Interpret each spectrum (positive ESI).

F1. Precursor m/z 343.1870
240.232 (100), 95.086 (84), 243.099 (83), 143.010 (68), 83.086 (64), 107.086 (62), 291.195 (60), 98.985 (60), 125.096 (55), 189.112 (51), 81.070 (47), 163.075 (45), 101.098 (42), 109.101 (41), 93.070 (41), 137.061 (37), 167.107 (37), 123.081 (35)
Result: C14H32O7P+; most likely C14H31O7P as [M+H]+. No structure assigned. Class: Organic phosphoric acids and derivatives. This ion alone may not settle the call. (p = 0.83). RT = 4.1 min

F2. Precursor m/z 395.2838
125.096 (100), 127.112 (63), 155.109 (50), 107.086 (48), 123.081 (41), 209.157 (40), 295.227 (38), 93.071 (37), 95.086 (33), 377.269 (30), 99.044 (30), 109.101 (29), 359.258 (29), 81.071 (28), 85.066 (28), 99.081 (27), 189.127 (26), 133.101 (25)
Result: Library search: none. Formula: undetermined. Small ions: 127.112 C8H15O+, 109.101 C8H13+, 107.086 C8H11+, 99.044 C5H7O2+, 95.086 C7H11+. RT = 4.2 min

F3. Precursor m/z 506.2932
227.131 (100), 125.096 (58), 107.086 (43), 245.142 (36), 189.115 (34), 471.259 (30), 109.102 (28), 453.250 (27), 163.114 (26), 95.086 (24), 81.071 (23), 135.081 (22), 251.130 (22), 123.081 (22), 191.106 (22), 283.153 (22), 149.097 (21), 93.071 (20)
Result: Ion formula probably C24H44NO10+. This scan alone may not settle the call. (p = 0.74). RT = 4.2 min

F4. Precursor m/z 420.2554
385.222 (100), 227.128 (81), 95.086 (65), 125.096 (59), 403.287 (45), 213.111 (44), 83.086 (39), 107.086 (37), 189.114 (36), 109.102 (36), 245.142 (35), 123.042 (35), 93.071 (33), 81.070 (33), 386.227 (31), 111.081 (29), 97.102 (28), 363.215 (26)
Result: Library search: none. Formula candidates: C18H39NNaO8+ (score 0.80, explains 77%). The first would be C18H39NO8 as [M+Na]+. Assuming C18H39NNaO8+: peaks explained: 227.128 C12H19O4+, 95.086 C7H11+, 83.086 C6H11+. RT = 4.2 min

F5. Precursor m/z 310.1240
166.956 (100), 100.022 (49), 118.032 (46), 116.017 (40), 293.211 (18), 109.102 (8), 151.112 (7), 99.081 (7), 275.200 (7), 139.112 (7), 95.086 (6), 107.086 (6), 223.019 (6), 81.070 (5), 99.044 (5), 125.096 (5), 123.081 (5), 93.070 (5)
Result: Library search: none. Formula: undetermined. Small ions: 139.112 C9H15O+, 109.102 C8H13+, 107.086 C8H11+, 99.081 C6H11O+, 95.086 C7H11+. RT = 4.2 min

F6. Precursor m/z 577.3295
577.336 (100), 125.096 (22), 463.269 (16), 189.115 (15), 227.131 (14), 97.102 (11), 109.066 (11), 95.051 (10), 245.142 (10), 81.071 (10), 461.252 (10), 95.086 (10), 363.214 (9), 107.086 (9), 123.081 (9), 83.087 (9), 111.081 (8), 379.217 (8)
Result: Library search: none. Formula: undetermined. Small ions: 111.081 C7H11O+, 107.086 C8H11+, 97.102 C7H13+, 95.086 C7H11+. RT = 4.1 min

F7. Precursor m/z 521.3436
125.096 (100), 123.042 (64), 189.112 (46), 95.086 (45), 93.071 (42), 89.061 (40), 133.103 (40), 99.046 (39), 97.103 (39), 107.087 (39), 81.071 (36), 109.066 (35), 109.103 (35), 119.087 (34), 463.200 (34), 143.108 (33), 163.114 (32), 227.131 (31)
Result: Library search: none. Formula: undetermined. Small ions: 95.086 C7H11+. RT = 4.2 min

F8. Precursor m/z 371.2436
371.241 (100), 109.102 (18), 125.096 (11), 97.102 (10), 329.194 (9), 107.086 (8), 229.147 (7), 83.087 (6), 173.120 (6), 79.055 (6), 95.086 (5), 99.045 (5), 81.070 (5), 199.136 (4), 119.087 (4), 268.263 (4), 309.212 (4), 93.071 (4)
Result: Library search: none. Formula: undetermined. Small ions: 109.102 C8H13+, 107.086 C8H11+, 97.102 C7H13+, 95.086 C7H11+, 79.055 C6H7+. RT = 4.2 min

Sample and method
Listed for the study as a whole: Homo sapiens, environmental samples
Instrument: Orbitrap (Q-Exactive)
Study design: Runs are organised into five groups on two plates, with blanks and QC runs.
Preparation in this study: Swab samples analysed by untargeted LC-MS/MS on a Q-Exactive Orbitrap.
Sample: material: swab
MassIVE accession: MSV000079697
